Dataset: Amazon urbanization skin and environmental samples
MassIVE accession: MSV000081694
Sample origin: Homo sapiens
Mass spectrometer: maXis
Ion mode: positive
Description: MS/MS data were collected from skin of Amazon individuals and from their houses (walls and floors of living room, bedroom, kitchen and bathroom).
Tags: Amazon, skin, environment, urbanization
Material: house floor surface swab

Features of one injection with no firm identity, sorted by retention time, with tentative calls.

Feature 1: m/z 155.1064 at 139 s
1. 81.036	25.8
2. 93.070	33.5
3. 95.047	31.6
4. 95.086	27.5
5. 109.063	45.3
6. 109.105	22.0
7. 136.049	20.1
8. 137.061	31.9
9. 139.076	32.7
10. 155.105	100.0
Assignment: Losses from the precursor: C2H4O2 to 95.086. Low-mass fragments fit 95.086 C7H11+, 93.070 C7H9+. No formula scored well. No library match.

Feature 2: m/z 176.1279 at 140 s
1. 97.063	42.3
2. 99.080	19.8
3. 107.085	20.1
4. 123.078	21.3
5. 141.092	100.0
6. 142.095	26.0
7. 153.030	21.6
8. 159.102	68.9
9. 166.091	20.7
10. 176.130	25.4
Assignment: Losses from the precursor: NH3 to 159.102. The ion is C8H18NO3+. Another ion of the same compound would help confirm this.

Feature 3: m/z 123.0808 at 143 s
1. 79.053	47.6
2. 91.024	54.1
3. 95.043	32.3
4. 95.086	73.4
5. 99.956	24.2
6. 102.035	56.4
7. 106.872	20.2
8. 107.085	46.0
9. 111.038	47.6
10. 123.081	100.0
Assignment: Losses from the precursor: CO to 95.086. Best ion formula, uncertain: C8H11O+.

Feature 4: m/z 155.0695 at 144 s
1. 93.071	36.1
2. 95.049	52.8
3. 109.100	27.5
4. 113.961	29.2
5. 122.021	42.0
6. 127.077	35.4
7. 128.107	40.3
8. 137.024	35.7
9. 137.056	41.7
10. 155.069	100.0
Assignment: Losses from the precursor: C2H4O2 to 95.049. Best ion formula, uncertain: C8H11O3+.

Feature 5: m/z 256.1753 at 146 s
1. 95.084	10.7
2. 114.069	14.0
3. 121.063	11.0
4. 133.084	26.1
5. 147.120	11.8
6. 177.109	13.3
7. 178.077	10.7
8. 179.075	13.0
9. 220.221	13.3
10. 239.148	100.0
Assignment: Losses from the precursor: NH3 to 239.148. No formula scored well. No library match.

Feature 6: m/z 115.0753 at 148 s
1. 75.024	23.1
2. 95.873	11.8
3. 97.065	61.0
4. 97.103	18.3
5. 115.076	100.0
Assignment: Losses from the precursor: H2O to 97.065. C6H11O2+; most likely C6H10O2 as [M+H]+. No structure assigned.
Ranked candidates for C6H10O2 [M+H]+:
Gamma-Caprolactone, CCC1CCC(=O)O1, p=26%
not listed, p=74%

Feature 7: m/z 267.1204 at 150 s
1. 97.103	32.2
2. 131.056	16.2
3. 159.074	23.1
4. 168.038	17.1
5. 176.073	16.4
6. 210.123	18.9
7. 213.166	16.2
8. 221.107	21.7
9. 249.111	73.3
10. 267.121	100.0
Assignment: Losses from the precursor: H2O to 249.111. No formula scored well. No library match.

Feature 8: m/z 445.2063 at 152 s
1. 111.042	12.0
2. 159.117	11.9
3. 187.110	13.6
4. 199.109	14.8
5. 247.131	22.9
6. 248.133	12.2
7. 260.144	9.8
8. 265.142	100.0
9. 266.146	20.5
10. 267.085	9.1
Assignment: Losses from the precursor: C6H12O6 to 265.142. [M+H]+ of C21H32O10; probably dihydrophaseic acid 4-O-glucoside, CC(C=CC1(O)C2(C)COC1(C)CC(OC1OC(CO)C(O)C(O)C1O)C2)=CC(=O)O or a near isomer.
Ranked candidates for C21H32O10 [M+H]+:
dihydrophaseic acid 4-O-glucoside, CC(C=CC1(O)C2(C)COC1(C)CC(OC1OC(CO)C(O)C(O)C1O)C2)=CC(=O)O, p=83%
not listed, p=17%

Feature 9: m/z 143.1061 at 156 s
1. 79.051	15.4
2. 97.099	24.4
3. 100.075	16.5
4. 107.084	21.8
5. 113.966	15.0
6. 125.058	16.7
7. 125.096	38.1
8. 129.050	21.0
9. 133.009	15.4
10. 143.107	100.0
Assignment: Losses from the precursor: H2O to 125.096, 2 H2O to 107.084, CH2O2 to 97.099. The ion is C8H15O2+.

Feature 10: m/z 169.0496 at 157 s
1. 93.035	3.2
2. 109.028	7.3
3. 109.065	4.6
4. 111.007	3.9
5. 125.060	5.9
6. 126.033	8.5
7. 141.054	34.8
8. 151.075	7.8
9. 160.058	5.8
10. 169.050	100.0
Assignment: Losses from the precursor: CO to 141.054, CO2 to 125.060, C2H4O2 to 109.028. C8H9O4+; most likely C8H8O4 as [M+H]+. No structure assigned.
Ranked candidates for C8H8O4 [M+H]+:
3-methoxy-6-methylcyclohex-5-ene-1,2,4-trione, COC1C(=O)C=C(C)C(=O)C1=O, p=7%
(4-methoxy-6-oxocyclohexa-1,3-dien-1-yl) formate, COC1=CC=C(OC=O)C(=O)C1, p=7%
not listed, p=86%

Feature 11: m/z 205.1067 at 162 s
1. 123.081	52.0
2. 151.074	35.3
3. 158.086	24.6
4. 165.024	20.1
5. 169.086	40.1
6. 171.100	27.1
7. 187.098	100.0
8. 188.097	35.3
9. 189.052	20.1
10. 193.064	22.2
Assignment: Losses from the precursor: 2 H2O to 169.086, 3 H2O to 151.074. Best ion formula, uncertain: C9H17O5+. Much of the strong signal is not assigned to this ion.

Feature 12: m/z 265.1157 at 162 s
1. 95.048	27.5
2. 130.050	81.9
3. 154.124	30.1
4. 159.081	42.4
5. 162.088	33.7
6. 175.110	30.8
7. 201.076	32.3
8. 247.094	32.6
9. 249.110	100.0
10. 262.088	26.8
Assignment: Low-mass fragments fit 130.050 C5H8NO3+. No formula scored well. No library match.

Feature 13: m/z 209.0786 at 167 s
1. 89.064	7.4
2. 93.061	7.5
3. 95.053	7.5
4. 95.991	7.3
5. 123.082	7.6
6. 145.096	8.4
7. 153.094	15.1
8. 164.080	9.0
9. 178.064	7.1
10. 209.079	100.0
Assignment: Best ion formula, uncertain: C9H14NaO4+. Another ion of the same compound would help confirm this.

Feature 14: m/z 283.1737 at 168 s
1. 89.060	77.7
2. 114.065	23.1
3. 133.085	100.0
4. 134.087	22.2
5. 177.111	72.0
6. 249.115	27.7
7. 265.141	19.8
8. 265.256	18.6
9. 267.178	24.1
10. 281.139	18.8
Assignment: Low-mass fragments fit 114.065 C4H8N3O+, 89.060 C4H9O2+. No formula scored well. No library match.

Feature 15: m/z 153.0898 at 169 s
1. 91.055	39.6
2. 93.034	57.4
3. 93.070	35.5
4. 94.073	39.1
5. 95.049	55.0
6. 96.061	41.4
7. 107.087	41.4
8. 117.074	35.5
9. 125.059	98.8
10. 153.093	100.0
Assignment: Losses from the precursor: C2H4 to 125.059. Low-mass fragments fit 93.070 C7H9+, 93.034 C6H5O+, 91.055 C7H7+. No formula scored well. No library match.
